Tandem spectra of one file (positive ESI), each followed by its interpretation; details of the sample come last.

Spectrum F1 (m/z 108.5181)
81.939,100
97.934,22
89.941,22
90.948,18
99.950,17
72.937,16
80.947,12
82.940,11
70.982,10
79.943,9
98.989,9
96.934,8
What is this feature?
Reads as inorganic or metal-containing ion. Eluted at 12.5 min.

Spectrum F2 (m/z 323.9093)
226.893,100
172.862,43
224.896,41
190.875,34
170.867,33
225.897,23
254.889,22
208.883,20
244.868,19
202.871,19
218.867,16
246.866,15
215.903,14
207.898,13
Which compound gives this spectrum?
Reads as inorganic or metal-containing ion. A better scan would help confirm this. Eluted at 12.4 min.

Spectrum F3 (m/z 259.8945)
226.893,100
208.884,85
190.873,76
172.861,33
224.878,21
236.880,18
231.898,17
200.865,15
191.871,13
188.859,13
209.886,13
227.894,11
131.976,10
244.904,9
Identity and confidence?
Reads as inorganic or metal-containing ion. Eluted at 12.2 min.

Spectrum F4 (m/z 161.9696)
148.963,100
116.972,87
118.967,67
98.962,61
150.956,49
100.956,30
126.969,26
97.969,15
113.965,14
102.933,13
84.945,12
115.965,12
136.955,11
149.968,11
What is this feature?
Reads as inorganic or metal-containing ion. Eluted at 12.2 min.

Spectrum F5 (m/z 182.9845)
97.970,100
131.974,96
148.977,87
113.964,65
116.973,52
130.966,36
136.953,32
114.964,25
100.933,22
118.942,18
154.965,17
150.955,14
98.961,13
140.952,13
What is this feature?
Reads as inorganic or metal-containing ion. Eluted at 12.5 min.

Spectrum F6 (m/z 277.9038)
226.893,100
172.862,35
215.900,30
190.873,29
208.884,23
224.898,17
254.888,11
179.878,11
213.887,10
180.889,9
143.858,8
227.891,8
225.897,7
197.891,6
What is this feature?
Reads as inorganic or metal-containing ion. Eluted at 12.4 min.

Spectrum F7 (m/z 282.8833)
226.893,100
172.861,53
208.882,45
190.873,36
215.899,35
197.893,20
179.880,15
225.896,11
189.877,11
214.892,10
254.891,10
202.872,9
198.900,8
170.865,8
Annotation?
Reads as inorganic or metal-containing ion. Eluted at 12.4 min.

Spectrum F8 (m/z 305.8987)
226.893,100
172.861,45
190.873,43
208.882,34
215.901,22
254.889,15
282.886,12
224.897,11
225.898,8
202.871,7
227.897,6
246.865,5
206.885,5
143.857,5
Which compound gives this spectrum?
Reads as inorganic or metal-containing ion. Eluted at 12.3 min.

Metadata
MS platform: impact
Run type: blank
Method: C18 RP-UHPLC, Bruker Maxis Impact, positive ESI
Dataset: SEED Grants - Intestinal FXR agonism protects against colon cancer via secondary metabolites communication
